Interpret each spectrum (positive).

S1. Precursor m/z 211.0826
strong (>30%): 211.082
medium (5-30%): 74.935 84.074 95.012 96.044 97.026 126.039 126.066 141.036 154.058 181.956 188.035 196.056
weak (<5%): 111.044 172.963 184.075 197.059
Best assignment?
Best ion formula, uncertain: C8H11N4O3+. Eluted at 70 s.

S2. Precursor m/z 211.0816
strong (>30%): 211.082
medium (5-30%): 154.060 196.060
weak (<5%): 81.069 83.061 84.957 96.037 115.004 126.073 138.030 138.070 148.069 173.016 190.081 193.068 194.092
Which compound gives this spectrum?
[M+H]+ of C8H10N4O3; a weak lead is 1,3,7-trimethyluric acid, Cn1c(=O)c2c(nc(O)n2C)n(C)c1=O or something close to it. Eluted at 71 s.

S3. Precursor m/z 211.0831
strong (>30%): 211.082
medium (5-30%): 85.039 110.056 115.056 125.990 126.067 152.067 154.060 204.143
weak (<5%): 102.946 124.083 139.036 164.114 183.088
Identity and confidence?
[M+H]+ of C8H10N4O3; a weak lead is 1,3,7-trimethyluric acid, Cn1c(=O)c2c(nc(O)n2C)n(C)c1=O or something close to it. Eluted at 71 s.

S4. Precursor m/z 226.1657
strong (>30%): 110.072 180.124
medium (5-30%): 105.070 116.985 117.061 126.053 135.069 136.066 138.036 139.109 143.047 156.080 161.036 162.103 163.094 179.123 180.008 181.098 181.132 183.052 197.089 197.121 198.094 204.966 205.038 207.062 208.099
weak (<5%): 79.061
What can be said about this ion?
Neutral losses: C2H6O to 180.124. Formula: undetermined. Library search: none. Eluted at 68 s.

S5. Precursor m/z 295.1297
strong (>30%): 120.079 [C8H10N+ loss of C6H9NO5] 166.085 [C9H12NO2+ loss of C5H7NO3] 293.147 295.129 [C14H19N2O5+ (precursor)]
medium (5-30%): 84.044 [C4H6NO+] 112.074 [C6H10NO+ loss of C8H9NO4] 121.081 136.070 146.091 149.060 152.073 165.053 171.118 181.079 185.062 186.122 210.109 222.102 238.105 247.120 249.131 250.105 252.188 265.113 276.176 278.105 281.125 293.212
What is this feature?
[M+H]+ of C14H18N2O5; best candidate, uncertain: Glutamylphenylalanine, NC(CCC(=O)NC(Cc1ccccc1)C(=O)O)C(=O)O. Likely class: Carboxylic acids and derivatives. Eluted at 77 s.
Possible structures for C14H18N2O5 [M+H]+ (probability): Glutamylphenylalanine, NC(CCC(=O)NC(Cc1ccccc1)C(=O)O)C(=O)O: 0.56; 4-amino-4-[(1-carboxy-2-phenylethyl)carbamoyl]butanoic acid, NC(CCC(=O)O)C(=O)NC(Cc1ccccc1)C(=O)O: 0.04; none of these: 0.40

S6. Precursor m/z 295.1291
strong (>30%): 120.079 166.085 [C9H12NO2+ loss of C5H7NO3] 295.127 [C14H19N2O5+ (precursor)]
medium (5-30%): 116.071 [C5H10NO2+ loss of C9H9NO3] 130.049 [C5H8NO3+ loss of C9H11NO2] 131.048 [C9H7O+ loss of C5H12N2O4] 136.078 167.089 186.097 232.099 233.096 293.123 293.150
weak (<5%): 134.063 143.070 163.118 168.091 174.055 177.030 180.107 206.130 224.137 237.059 248.135 266.151 278.102 278.144 282.042
Annotation?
[M+H]+ of C14H18N2O5; best candidate, uncertain: Glutamylphenylalanine, NC(CCC(=O)NC(Cc1ccccc1)C(=O)O)C(=O)O. Likely class: Carboxylic acids and derivatives. Eluted at 78 s.
Possible structures for C14H18N2O5 [M+H]+ (probability): Glutamylphenylalanine, NC(CCC(=O)NC(Cc1ccccc1)C(=O)O)C(=O)O: 0.56; CC(=O)NC(CO)C(=O)NC(Cc1ccccc1)C(=O)O: 0.04; 4-amino-4-[(1-carboxy-2-phenylethyl)carbamoyl]butanoic acid, NC(CCC(=O)O)C(=O)NC(Cc1ccccc1)C(=O)O: 0.04; none of these: 0.36

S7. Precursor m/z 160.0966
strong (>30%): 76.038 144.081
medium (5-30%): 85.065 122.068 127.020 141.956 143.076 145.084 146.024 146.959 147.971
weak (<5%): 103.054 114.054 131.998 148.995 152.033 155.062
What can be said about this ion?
Best ion formula, uncertain: C7H14NO3+. Some main peaks are unassigned, so the spectrum may be mixed. Eluted at 73 s.

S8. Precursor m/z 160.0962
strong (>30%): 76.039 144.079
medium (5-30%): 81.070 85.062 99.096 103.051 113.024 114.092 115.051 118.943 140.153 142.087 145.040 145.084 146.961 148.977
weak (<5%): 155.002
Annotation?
Best ion formula, uncertain: C7H14NO3+. This scan alone may not settle the call. Eluted at 70 s.

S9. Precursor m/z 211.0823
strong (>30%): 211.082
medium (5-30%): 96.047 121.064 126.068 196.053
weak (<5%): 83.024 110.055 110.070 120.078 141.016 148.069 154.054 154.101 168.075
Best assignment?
Best ion formula, uncertain: C8H11N4O3+. Eluted at 74 s.

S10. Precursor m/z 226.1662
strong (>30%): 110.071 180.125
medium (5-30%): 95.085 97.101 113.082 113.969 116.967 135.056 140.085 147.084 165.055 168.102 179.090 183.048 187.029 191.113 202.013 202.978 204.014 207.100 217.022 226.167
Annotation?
Low-mass fragments fit 168.102 C9H14NO2+. Formula: undetermined. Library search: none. Eluted at 62 s.

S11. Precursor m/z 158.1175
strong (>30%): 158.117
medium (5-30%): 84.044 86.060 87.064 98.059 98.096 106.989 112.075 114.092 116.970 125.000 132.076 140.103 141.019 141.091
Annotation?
Composition C8H16NO2+; not identified further. Eluted at 63 s.

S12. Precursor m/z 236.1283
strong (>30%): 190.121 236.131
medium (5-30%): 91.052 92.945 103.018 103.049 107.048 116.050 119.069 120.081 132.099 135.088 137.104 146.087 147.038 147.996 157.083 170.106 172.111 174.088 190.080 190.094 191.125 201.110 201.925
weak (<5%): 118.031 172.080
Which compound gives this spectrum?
Neutral losses: CH2O2 to 190.121, CH2O2 + H2O to 172.111. Candidate ion formulas, none certain: C13H18NO3+ (score 0.70, explains 36%). The first would be C13H17NO3 as [M+H]+. Assuming C13H18NO3+: fragment formulas: 190.121 C12H16NO+, 172.111 C12H14N+, 120.081 C8H10N+, 119.069 C5H11O3+, 116.050 C8H6N+, 107.048 C7H7O+. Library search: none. Eluted at 62 s.

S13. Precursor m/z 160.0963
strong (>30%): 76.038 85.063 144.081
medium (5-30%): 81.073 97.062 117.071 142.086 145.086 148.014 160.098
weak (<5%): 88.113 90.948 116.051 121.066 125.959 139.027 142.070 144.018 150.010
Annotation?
Ion C7H14NO3+, likely [M+H]+ of C7H13NO3; structure open. Some main peaks are unassigned, so the spectrum may be mixed. Eluted at 72 s.

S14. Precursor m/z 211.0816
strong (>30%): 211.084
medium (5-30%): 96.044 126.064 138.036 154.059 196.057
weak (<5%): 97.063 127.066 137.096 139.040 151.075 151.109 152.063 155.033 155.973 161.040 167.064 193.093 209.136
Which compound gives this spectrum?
Low-mass fragments fit 137.096 C9H13O+, 96.044 C5H6NO+. Formula: undetermined. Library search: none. Eluted at 75 s.

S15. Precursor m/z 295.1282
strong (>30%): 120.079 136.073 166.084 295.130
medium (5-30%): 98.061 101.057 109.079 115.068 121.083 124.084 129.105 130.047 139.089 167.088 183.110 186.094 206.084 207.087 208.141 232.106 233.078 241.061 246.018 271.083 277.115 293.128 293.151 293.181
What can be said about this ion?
Composition C14H19N2O5+; not identified further. Eluted at 78 s.

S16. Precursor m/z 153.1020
strong (>30%): 135.090 [C8H11N2+ loss of H2O] 153.102 [C8H13N2O+ (precursor)]
medium (5-30%): 95.067 95.085 [C7H11+ loss of CH2N2O] 110.056 121.944 123.094 124.111 145.076
What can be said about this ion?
Ion C8H13N2O+, likely [M+H]+ of C8H12N2O; structure open. Eluted at 67 s.
Possible structures for C8H12N2O [M+H]+ (probability): 3,3a,4,5,6,7-hexahydro-2H-cyclohepta[c]pyrazol-8-one, O=C1CCCCC2CNN=C12: 0.18; CCc1ncc(CO)nc1C (in silico): 0.06; CCc1nc(CO)cnc1C (in silico): 0.04; none of these: 0.72

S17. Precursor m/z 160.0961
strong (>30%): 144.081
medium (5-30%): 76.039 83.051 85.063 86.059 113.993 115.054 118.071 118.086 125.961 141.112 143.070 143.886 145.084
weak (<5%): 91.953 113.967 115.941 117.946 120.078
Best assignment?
Composition C7H14NO3+; not identified further. This scan alone may not settle the call. Some main peaks are unassigned, so the spectrum may be mixed. Eluted at 72 s.

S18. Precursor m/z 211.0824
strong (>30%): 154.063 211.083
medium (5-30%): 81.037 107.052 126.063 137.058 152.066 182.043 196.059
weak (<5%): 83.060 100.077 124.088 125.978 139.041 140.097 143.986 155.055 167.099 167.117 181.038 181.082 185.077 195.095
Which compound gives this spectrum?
Composition C8H11N4O3+; not identified further. Eluted at 73 s.

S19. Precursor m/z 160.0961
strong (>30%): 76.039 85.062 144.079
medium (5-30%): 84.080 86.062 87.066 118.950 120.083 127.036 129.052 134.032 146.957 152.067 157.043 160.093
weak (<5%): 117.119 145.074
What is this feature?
Composition C7H14NO3+; not identified further. This scan alone may not settle the call. Eluted at 71 s.

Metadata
Organism or sample type: Homo sapiens
Acquired on: maXis
Sample metadata: material: feces; clinical group: liver cirrhosis; extract: methanol-water (1:1); method: reverse phase C18, ESI positive, maXis II
Dataset: twin study
